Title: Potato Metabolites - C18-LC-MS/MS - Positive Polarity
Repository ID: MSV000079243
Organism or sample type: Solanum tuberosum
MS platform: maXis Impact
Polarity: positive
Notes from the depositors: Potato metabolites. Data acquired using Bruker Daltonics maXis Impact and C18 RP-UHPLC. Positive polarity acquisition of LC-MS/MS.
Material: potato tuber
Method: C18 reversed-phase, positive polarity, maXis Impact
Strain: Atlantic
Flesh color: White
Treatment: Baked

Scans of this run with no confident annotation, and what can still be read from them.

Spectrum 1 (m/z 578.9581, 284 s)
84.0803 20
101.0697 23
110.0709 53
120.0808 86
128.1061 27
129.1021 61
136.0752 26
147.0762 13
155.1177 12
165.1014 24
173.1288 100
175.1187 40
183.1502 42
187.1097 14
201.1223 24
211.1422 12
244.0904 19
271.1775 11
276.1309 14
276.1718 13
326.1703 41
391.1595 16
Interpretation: By mass alone: 101.0697 C4H9N2O+, 84.0803 C5H10N+. Commonly read as 84.0803 (lysine or pipecolate immonium), though other structures fit. No formula scored well. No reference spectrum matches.

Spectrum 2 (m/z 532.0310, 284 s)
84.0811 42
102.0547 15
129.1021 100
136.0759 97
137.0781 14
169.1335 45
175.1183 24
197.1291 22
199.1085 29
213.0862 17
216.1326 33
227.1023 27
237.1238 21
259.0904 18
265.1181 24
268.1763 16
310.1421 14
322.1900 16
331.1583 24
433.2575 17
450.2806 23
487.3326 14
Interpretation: By mass alone: 102.0547 C4H8NO2+, 84.0811 C5H10N+. Commonly read as 84.0811 (lysine or pipecolate immonium), though other structures fit. No formula scored well. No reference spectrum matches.

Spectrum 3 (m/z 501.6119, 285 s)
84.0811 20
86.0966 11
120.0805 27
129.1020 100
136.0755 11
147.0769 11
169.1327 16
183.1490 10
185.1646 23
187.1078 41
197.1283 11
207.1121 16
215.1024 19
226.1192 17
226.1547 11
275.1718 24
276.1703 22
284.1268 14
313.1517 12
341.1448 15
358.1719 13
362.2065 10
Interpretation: By mass alone: 86.0966 C5H12N+, 84.0811 C5H10N+. Commonly read as 84.0811 (lysine or pipecolate immonium), though other structures fit. No formula scored well. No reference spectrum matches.

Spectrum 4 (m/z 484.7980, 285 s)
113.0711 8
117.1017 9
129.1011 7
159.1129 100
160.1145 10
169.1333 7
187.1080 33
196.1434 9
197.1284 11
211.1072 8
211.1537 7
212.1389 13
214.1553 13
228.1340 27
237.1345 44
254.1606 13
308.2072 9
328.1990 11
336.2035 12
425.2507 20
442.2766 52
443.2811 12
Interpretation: By mass alone: 117.1017 C5H13N2O+, 113.0711 C5H9N2O+. No formula scored well. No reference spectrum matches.

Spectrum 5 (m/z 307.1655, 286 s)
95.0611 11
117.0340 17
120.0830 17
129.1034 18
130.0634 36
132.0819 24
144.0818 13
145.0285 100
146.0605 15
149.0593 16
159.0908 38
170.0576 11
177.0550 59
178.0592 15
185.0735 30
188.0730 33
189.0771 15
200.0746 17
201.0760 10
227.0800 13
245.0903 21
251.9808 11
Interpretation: Likely COc1cc(C=CC(=O)NCCCCNC(C)=O)ccc1O or a close isomer (C16H22N2O4, [M+H]+). A better scan would help confirm this.
Candidates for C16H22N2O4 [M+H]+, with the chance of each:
COc1cc(C=CC(=O)NCCCCNC(C)=O)ccc1O: 0.40
COc1cc(C=CC(=O)N(CCCCN)C(C)=O)ccc1O: 0.04
none of these: 0.56
Peaks:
95.0611: C5H7N2+
117.0340: C8H5O+
132.0819: C9H10N+
144.0818: C10H10N+
145.0285: C9H5O2+
146.0605: C9H8NO+
149.0593: C9H9O2+
159.0908: C10H11N2+
177.0550: C10H9O3+
227.0800: C13H11N2O2+ (C3H12O2 lost)
245.0903: C13H13N2O3+ (C3H10O lost)

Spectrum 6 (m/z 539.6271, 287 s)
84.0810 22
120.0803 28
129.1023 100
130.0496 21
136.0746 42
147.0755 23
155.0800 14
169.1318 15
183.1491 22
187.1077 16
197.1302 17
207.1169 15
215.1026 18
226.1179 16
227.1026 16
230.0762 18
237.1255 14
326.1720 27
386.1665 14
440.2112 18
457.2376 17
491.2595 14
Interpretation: By mass alone: 147.0755 C5H11N2O3+, 84.0810 C5H10N+. Commonly read as 84.0810 (lysine or pipecolate immonium), though other structures fit. No formula scored well. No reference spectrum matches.

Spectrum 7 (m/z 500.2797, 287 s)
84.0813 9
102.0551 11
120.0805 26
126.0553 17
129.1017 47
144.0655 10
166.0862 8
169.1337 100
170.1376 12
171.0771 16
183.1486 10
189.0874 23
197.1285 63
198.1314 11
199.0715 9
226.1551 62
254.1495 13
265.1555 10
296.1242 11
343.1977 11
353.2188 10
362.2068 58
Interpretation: By mass alone: 144.0655 C6H10NO3+, 102.0551 C4H8NO2+, 84.0813 C5H10N+. No formula scored well. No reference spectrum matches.

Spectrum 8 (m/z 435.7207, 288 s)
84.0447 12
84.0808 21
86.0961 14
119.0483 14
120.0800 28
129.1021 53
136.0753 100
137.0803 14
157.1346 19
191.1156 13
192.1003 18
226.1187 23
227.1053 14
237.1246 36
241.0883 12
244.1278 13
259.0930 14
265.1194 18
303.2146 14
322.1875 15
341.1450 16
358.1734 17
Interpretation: By mass alone: 157.1346 C8H17N2O+, 86.0961 C5H12N+, 84.0808 C5H10N+, 84.0447 C4H6NO+. Commonly read as 84.0808 (lysine or pipecolate immonium), though other structures fit. No formula scored well. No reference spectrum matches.

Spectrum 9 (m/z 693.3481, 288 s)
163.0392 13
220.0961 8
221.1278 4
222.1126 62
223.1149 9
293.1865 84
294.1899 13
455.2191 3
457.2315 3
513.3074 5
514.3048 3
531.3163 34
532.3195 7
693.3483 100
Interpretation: Likely O=C(C=Cc1ccc(O)c(O)c1)NCCCN(CCCCNCCCNC(=O)CCc1ccc(O)c(O)c1)C(=O)CCc1ccc(O)c(O)c1 (C37H48N4O9, [M+H]+).
Candidates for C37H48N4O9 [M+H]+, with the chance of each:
O=C(C=Cc1ccc(O)c(O)c1)NCCCN(CCCCNCCCNC(=O)CCc1ccc(O)c(O)c1)C(=O)CCc1ccc(O)c(O)c1: 0.73
none of these: 0.27
Peaks:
163.0392: C9H7O3+ caffeoyl acylium
220.0961: C12H14NO3+
221.1278: C12H17N2O2+
222.1126: C12H16NO3+
293.1865: C16H25N2O3+ (*CCCCNCCCNC(=O)CCc1ccc(O)c(O)c1)
693.3483: C37H49N4O9+ precursor

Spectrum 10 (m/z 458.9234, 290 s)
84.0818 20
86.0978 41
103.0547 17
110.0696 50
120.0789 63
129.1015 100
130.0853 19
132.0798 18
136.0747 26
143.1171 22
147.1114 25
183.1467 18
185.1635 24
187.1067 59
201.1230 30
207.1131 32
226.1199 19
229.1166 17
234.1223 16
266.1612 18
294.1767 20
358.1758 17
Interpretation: By mass alone: 147.1114 C6H15N2O2+, 103.0547 C8H7+, 86.0978 C5H12N+, 84.0818 C5H10N+. Commonly read as 86.0978 (leucine or isoleucine immonium), 84.0818 (lysine or pipecolate immonium), though other structures fit. No formula scored well. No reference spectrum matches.

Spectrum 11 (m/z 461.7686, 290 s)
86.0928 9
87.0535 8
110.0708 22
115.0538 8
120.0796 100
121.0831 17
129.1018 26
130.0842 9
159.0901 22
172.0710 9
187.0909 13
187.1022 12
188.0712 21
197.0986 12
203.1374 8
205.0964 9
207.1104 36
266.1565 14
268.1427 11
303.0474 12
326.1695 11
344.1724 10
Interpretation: No formula scored well. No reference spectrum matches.

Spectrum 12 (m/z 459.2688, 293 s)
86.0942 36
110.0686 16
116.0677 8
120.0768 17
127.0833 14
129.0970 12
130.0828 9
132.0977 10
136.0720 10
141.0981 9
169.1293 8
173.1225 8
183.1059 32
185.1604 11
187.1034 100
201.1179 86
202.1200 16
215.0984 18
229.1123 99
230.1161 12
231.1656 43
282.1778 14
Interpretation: No formula scored well. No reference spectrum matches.

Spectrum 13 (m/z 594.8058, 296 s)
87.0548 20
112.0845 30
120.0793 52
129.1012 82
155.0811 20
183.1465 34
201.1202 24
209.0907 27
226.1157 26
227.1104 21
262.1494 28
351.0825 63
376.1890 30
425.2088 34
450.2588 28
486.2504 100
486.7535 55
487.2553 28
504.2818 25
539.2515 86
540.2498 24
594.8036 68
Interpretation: By mass alone: 87.0548 C3H7N2O+. No formula scored well. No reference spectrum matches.

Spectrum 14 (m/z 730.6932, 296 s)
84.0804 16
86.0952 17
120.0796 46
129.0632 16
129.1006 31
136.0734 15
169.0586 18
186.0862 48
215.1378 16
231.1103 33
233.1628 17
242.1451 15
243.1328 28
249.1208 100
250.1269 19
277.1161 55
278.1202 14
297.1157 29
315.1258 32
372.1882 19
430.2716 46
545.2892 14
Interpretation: By mass alone: 86.0952 C5H12N+, 84.0804 C5H10N+. Commonly read as 86.0952 (leucine or isoleucine immonium), 84.0804 (lysine or pipecolate immonium), though other structures fit. No formula scored well. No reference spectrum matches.

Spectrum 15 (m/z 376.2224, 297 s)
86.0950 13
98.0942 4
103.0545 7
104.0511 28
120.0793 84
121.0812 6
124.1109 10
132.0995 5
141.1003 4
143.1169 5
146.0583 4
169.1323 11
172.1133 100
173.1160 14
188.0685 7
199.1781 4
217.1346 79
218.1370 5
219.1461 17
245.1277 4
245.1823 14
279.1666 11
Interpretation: Tentative composition C17H34N3O4S+.
Candidates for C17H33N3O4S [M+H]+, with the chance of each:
Met-Leu-Leu, CSCCC(N)C(=O)NC(CC(C)C)C(=O)NC(CC(C)C)C(=O)O: 0.08
Met-Ile-Leu, CCC(C)C(NC(=O)C(N)CCSC)C(=O)NC(CC(C)C)C(=O)O: 0.06
none of these: 0.86
Peaks:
86.0950: C5H12N+
103.0545: C8H7+
124.1109: C8H14N+
143.1169: C7H15N2O+
169.1323: C9H17N2O+
172.1133: C12H14N+

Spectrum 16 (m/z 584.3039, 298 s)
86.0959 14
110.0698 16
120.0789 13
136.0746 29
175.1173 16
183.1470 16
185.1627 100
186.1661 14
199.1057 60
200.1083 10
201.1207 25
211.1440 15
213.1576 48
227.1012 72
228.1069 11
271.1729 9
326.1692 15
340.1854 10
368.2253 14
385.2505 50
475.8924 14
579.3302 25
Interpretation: By mass alone: 86.0959 C5H12N+. No formula scored well. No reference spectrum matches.

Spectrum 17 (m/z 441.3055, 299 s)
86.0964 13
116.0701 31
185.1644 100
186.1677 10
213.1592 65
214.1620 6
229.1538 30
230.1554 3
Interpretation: C22H41N4O5+; most likely C22H40N4O5 as [M+H]+. No structure assigned. A better scan would help confirm this.
Peaks:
86.0964: C5H12N+
116.0701: C5H10NO2+
185.1644: C10H21N2O+
213.1592: C11H21N2O2+
229.1538: C11H21N2O3+

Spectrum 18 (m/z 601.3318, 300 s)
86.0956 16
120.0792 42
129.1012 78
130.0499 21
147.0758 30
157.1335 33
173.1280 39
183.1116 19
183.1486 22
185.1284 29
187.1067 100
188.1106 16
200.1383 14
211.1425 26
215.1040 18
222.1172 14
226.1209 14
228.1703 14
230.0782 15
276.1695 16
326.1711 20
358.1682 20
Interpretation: By mass alone: 130.0499 C5H8NO3+, 86.0956 C5H12N+. Commonly read as 86.0956 (leucine or isoleucine immonium), though other structures fit. No formula scored well. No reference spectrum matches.

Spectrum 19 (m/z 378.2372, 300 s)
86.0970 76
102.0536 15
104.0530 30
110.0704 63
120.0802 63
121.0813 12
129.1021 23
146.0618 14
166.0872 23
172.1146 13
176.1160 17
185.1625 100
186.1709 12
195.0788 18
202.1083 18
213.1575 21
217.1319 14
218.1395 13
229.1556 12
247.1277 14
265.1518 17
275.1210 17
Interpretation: Tentative composition C20H32N3O4+.
Candidates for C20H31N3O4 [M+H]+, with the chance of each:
Ile-Val-Phe, CCC(C)C(N)C(=O)NC(C(=O)NC(Cc1ccccc1)C(=O)O)C(C)C: 0.15
Val-Ile-Phe, CCC(C)C(NC(=O)C(N)C(C)C)C(=O)NC(Cc1ccccc1)C(=O)O: 0.12
Val-Leu-Phe, CC(C)CC(NC(=O)C(N)C(C)C)C(=O)NC(Cc1ccccc1)C(=O)O: 0.10
Leu-Val-Phe, CC(C)CC(N)C(=O)NC(C(=O)NC(Cc1ccccc1)C(=O)O)C(C)C: 0.07
none of these: 0.56
Peaks:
86.0970: C5H12N+
102.0536: C4H8NO2+
110.0704: C5H8N3+
166.0872: C9H12NO2+
202.1083: C9H16NO4+
217.1319: C13H17N2O+
218.1395: C10H20NO4+
229.1556: C11H21N2O3+

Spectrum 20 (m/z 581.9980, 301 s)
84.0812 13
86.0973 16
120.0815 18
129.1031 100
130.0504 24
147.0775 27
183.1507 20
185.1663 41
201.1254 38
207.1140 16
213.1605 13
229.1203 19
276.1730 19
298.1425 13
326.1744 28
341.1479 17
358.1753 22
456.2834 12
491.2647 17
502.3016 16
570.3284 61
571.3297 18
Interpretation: By mass alone: 86.0973 C5H12N+, 84.0812 C5H10N+. Commonly read as 86.0973 (leucine or isoleucine immonium), though other structures fit. No formula scored well. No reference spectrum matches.

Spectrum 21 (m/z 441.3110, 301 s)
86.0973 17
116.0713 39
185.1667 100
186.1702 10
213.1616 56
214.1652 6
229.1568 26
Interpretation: C22H41N4O5+; most likely C22H40N4O5 as [M+H]+. No structure assigned.
Peaks:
86.0973: C5H12N+
116.0713: C5H10NO2+
213.1616: C11H21N2O2+

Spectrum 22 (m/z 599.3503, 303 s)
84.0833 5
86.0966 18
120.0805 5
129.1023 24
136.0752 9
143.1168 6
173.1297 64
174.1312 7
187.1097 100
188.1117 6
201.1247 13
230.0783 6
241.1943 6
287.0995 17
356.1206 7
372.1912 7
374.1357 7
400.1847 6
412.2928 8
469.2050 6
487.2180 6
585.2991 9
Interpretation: By mass alone: 86.0966 C5H12N+. Commonly read as 86.0966 (leucine or isoleucine immonium), though other structures fit. No formula scored well. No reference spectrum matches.
